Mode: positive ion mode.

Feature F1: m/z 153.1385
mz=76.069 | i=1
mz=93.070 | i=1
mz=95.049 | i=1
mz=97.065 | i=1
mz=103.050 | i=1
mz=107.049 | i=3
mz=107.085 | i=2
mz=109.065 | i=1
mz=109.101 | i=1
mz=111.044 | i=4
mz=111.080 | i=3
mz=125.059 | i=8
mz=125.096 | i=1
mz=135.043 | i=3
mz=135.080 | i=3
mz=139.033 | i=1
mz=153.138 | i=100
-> Tentative composition C9H17N2+. This spectrum alone may not be enough to confirm it. Observed at 1.6 min.

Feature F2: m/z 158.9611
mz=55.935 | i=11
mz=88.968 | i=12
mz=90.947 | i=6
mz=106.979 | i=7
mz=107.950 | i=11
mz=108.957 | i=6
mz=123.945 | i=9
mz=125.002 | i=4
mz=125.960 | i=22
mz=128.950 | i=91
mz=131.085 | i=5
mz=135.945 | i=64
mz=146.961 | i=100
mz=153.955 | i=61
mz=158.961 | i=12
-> Likely inorganic or metal-containing ion. Confidence 0.80. Observed at 1.4 min.

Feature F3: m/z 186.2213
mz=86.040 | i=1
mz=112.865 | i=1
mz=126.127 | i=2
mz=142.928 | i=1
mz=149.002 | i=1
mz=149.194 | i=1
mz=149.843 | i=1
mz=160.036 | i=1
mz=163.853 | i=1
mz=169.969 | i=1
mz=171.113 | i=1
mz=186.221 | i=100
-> Tentative composition C12H28N+. Observed at 1.3 min.

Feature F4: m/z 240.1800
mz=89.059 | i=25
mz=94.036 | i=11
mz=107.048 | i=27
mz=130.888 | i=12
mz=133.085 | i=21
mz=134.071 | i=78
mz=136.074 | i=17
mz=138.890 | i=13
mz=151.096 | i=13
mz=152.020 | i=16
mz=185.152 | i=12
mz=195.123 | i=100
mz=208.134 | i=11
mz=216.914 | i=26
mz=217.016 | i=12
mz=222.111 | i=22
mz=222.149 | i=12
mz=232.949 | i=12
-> Composition C10H26NO5+; not identified further. A better scan would help confirm this. Observed at 1.4 min.

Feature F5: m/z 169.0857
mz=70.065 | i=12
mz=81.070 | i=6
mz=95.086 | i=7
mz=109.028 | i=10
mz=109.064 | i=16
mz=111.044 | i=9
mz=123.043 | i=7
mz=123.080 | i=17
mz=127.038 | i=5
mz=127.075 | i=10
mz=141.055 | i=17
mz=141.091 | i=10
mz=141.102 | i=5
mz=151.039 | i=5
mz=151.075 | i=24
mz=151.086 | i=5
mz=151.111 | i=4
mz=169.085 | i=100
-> Precursor loses H2O to 151.075, C2H4 to 141.055, CH2O2 to 123.080, C2H4O2 to 109.064. By mass alone: 141.091 C8H13O2+, 141.055 C7H9O3+, 127.075 C7H11O2+, 127.038 C6H7O3+, 123.080 C8H11O+, 123.043 C7H7O2+, 111.044 C6H7O2+, 109.064 C7H9O+, 109.028 C6H5O2+, 95.086 C7H11+, 81.070 C6H9+. Observed at 1.3 min.

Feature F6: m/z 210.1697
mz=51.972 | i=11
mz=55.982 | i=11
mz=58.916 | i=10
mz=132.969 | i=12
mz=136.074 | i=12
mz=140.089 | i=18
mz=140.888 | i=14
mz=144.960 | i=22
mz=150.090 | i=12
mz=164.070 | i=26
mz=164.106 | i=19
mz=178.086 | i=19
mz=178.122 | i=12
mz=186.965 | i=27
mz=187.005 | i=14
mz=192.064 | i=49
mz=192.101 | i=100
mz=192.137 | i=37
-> Tentative composition C9H24NO4+. Another ion of the same compound would help confirm this. Observed at 1.9 min.

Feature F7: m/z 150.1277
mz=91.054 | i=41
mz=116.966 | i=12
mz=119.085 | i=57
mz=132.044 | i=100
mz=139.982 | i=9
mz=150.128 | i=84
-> Composition C10H16N+; not identified further. Observed at 1.5 min.

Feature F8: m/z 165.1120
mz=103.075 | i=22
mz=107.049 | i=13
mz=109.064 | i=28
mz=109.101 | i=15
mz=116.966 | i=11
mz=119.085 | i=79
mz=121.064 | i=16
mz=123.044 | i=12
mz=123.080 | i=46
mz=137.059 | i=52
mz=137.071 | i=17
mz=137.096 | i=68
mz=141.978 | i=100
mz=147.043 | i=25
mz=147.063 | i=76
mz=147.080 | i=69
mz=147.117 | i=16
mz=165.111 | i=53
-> Composition C7H17O4+; not identified further. A better scan would help confirm this. Observed at 1.9 min.

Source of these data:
Source given for the study: environmental samples
Instrument: LTQ Orbitrap Elite
Run details: material: sea spray aerosol on filter
Project: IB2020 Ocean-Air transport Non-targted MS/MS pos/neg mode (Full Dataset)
